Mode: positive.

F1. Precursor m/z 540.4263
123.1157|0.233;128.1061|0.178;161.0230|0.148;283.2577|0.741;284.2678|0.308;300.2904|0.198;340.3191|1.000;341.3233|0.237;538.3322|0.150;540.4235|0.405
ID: Tentative composition C31H58NO6+. Eluted at 7.8 min.

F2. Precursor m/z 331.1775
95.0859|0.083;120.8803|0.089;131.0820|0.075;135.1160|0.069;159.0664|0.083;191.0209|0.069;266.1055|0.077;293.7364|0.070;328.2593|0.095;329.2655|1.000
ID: Small ions: 135.1160 C10H15+, 95.0859 C7H11+. Eluted at 7.9 min.

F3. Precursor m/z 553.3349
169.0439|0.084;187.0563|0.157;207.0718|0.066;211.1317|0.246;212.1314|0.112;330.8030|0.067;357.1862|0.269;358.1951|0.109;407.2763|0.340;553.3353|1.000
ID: C28H50NaO9+; most likely C28H50O9 as [M+Na]+. No structure assigned. This scan alone may not settle the call. Confidence 0.92. Eluted at 7.9 min.
Possible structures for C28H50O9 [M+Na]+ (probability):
  11% CCCCCCC=CCC(CC(=O)OC(CCCCCCC)CC(=O)O)OC1OC(C)C(O)C(O)C1O
  10% CCCCCCCC=CC(CC(=O)O)OC(=O)CC(CCCCCCC)OC1OC(C)C(O)C(O)C1O (in silico)
  79% other
Peaks:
  m/z 187.0563 C6H12NaO5+
  m/z 211.1317 C12H19O3+
  m/z 357.1862 C16H30NaO7+
  m/z 407.2763 C22H40NaO5+
  m/z 553.3353 C28H50NaO9+ precursor

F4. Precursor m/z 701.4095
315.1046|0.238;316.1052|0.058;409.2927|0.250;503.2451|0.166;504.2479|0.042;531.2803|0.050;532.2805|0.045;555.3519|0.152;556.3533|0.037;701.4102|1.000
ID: Tentatively CCCCCCCCCC(CC(=O)O)OC(=O)CC(CCCCCCC)OC1OC(C)C(O)C(O)C1OC1OC(C)C(O)C(O)C1O or a related isomer (C34H62O13, [M+Na]+). Likely class: Fatty Acyls. Confidence 0.52. Eluted at 7.6 min.
Possible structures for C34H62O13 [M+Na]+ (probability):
  38% CCCCCCCCCC(CC(=O)O)OC(=O)CC(CCCCCCC)OC1OC(C)C(O)C(O)C1OC1OC(C)C(O)C(O)C1O
  62% other

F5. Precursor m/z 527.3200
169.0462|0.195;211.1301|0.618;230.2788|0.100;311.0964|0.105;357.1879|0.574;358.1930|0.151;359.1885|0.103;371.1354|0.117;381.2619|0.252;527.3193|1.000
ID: Tentatively Rha-C10-C10, CCCCCCCC(CC(=O)O)OC(=O)CC(CCCCCCC)OC1OC(C)C(O)C(O)C1O or a related isomer (C26H48O9, [M+Na]+). Confidence 0.65. Eluted at 7.4 min.
Possible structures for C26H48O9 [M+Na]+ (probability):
  43% Rha-C10-C10, CCCCCCCC(CC(=O)O)OC(=O)CC(CCCCCCC)OC1OC(C)C(O)C(O)C1O
  57% other
Peaks:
  m/z 169.0462 C6H10NaO4+
  m/z 211.1301 C10H20NaO3+
  m/z 527.3193 C26H48NaO9+ precursor

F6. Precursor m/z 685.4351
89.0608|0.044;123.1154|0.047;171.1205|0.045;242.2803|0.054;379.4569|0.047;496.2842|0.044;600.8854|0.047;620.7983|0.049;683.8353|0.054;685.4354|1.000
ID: Composition C42H63NaO4P+; not identified further. This ion alone may not settle the call. Eluted at 8.0 min.

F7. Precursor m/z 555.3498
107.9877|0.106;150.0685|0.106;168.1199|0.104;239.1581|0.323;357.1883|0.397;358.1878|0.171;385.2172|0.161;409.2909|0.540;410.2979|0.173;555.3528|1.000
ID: Tentative composition C28H52NaO9+. This scan alone may not settle the call. Eluted at 8.1 min.

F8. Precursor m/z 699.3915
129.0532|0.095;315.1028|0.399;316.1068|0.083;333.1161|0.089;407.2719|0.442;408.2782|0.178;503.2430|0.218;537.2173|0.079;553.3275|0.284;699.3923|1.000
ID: Composition C34H60NaO13+; not identified further. This scan alone may not settle the call. Eluted at 7.3 min.

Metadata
Organism or sample type: Pseudomonas aeruginosa
MS platform: maXis
Preparation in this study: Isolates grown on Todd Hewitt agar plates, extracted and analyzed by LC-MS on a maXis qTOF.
Medium: Todd Hewitt agar
Material: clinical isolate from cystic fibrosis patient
Study: CF Strains Todd Hewitt Agar
Tags: Cystic fibrosis, bacterial isolates
